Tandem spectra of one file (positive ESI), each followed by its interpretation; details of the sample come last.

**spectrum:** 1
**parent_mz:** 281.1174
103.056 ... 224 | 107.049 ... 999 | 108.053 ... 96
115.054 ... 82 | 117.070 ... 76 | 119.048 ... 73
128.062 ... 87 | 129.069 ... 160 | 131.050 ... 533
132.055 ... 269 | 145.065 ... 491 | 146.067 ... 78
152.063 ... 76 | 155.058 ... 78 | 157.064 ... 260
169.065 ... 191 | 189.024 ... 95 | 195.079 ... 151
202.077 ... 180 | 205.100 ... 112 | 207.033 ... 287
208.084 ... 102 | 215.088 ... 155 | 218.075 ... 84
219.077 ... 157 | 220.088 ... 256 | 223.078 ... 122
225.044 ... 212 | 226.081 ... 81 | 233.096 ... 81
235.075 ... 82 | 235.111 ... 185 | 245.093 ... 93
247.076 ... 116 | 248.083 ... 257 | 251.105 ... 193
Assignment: Small ions: 132.055 C7H6N3+, 115.054 C9H7+, 107.049 C7H7O+. tR 264 s.

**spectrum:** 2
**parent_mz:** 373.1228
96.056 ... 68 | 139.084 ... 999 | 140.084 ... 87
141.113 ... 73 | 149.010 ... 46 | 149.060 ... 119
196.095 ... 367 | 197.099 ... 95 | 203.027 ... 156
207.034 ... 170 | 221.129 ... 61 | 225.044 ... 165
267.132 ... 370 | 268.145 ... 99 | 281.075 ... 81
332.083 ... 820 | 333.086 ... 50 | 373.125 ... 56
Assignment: Small ions: 141.113 C6H13N4+, 96.056 C4H6N3+. tR 264 s.

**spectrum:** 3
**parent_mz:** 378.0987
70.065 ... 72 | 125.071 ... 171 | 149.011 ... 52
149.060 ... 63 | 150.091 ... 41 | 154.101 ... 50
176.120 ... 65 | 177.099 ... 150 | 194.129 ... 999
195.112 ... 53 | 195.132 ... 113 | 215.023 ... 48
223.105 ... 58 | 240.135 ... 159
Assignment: Small ions: 125.071 C6H9N2O+, 70.065 C4H8N+. tR 269 s.

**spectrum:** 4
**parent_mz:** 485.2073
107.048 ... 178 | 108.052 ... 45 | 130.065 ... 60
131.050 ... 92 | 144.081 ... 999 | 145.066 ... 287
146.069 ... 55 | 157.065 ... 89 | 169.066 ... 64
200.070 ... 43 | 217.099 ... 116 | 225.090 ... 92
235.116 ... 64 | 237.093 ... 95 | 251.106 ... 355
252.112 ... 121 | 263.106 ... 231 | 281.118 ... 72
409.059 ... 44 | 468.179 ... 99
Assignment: Small ions: 144.081 C10H10N+, 130.065 C9H8N+. tR 276 s.

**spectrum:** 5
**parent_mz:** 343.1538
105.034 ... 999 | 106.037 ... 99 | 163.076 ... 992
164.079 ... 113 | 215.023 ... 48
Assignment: [M+H]+ of C20H22O5; probably Di(propylene glycol) dibenzoate, CC(COCC(C)OC(=O)c1ccccc1)OC(=O)c1ccccc1 or a near isomer. tR 297 s.
Structure candidates for C20H22O5 [M+H]+, most likely first: Di(propylene glycol) dibenzoate, CC(COCC(C)OC(=O)c1ccccc1)OC(=O)c1ccccc1: 0.30; 2-(2-benzoyloxypropoxy)propyl benzoate, CC(COC(=O)c1ccccc1)OCC(C)OC(=O)c1ccccc1: 0.11; 3-(3-benzoyloxypropoxy)propyl benzoate, O=C(OCCCOCCCOC(=O)c1ccccc1)c1ccccc1: 0.10; 2-(1-benzoyloxypropan-2-yloxy)propyl benzoate, CC(COC(=O)c1ccccc1)OC(C)COC(=O)c1ccccc1: 0.09; not listed: 0.40

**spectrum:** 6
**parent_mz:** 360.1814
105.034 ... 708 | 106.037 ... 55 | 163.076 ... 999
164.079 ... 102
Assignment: [M+NH4]+ of C20H22O5; probably Di(propylene glycol) dibenzoate, CC(COCC(C)OC(=O)c1ccccc1)OC(=O)c1ccccc1 or a near isomer. tR 301 s.
Structure candidates for C20H22O5 [M+NH4]+, most likely first: Di(propylene glycol) dibenzoate, CC(COCC(C)OC(=O)c1ccccc1)OC(=O)c1ccccc1: 0.31; 2-(2-benzoyloxypropoxy)propyl benzoate, CC(COC(=O)c1ccccc1)OCC(C)OC(=O)c1ccccc1: 0.14; 2-(1-benzoyloxypropan-2-yloxy)propyl benzoate, CC(COC(=O)c1ccccc1)OC(C)COC(=O)c1ccccc1: 0.06; 3-(3-benzoyloxypropoxy)propyl benzoate, O=C(OCCCOCCCOC(=O)c1ccccc1)c1ccccc1: 0.04; not listed: 0.45

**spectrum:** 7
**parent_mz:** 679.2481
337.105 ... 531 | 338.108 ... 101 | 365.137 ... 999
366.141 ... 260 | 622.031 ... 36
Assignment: Formula candidates: C33H40N2NaO12+, score 0.23. tR 324 s.

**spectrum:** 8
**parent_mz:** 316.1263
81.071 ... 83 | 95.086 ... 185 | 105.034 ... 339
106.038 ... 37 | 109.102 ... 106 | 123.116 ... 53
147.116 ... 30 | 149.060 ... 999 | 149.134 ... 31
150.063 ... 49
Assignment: [M+H]+ of C18H18O5; best candidate, uncertain: Diethylene glycol dibenzoate, O=C(OCCOCCOC(=O)c1ccccc1)c1ccccc1. What was isolated is the M+1 isotope of that ion. tR 367 s.

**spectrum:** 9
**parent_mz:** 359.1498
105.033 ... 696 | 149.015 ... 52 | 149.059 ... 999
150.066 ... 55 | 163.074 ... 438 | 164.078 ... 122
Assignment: Likely Triethylene glycol dibenzoate, O=C(OCCOCCOCCOC(=O)c1ccccc1)c1ccccc1 (C20H22O6, [M+H]+). tR 394 s.
Structure candidates for C20H22O6 [M+H]+, most likely first: Triethylene glycol dibenzoate, O=C(OCCOCCOCCOC(=O)c1ccccc1)c1ccccc1: 0.86; not listed: 0.14

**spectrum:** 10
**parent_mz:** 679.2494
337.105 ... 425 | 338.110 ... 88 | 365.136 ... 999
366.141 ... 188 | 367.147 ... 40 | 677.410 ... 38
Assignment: Formula candidates: C27H43N4O14S+, score 0.15. tR 622 s.

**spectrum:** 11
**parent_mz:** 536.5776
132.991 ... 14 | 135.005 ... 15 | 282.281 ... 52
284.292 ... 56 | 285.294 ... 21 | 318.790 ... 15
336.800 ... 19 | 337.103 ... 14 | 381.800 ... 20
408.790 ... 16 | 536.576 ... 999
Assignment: Tentative composition C36H74NO+. tR 702 s.

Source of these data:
Source given for the study: food fermentation metagenome
MS platform: maXis
Preparation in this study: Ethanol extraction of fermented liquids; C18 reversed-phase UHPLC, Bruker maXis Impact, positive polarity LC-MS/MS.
Extract: ethanol
Method: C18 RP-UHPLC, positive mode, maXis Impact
Material: Vinegar
Setting: beverage
Food ontology: watermelon
Project: GFOP - Food - Plate3 fermentedLQ
